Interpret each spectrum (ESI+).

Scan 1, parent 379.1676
187.0996 2
192.0475 4 C10H10NOS+
205.0553 4
220.0790 100 C12H14NOS+
266.0841 10 C13H16NO3S+
305.1660 2
333.1626 24 C18H25N2O2S+
379.1673 32 C19H27N2O4S+ (precursor)
Annotation: Ion C19H27N2O4S+, likely [M+H]+ of C19H26N2O4S; structure open. Likely class: Carboxylic acids and derivatives. tR 271 s.

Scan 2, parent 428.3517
81.0701 5 C6H9+
93.0699 2
95.0853 3
109.1010 2
121.0647 100 C8H9O+
138.0913 33 C8H12NO+
163.1482 3
428.3532 20 C28H46NO2+ (precursor)
Annotation: Tentatively the lipid FA 20:2 amide of tyramine (C28H45NO2, [M+H]+). tR 399 s.

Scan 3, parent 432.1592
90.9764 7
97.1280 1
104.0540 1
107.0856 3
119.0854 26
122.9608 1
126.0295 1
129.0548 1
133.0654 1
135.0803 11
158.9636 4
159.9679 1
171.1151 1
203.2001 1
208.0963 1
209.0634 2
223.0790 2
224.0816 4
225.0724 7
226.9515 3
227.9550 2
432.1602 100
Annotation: By mass alone: 135.0803 C9H11O+, 119.0854 C9H11+, 107.0856 C8H11+. tR 302 s.

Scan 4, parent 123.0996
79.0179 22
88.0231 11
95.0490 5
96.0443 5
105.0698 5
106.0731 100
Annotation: Ion formula C8H12N+; adduct and structure open. The selected precursor is its M+1 isotope peak. tR 42 s.

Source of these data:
Organism or sample type: Homo sapiens
Mass spectrometer: Q Exactive
Study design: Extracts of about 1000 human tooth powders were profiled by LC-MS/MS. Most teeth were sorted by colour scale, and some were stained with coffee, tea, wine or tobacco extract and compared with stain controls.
Extract: methanol-water (1:1)
Method: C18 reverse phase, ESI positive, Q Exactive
Material: tooth powder
Clinical group: no disease reported
Project: phase2 1000 teeth
Accession: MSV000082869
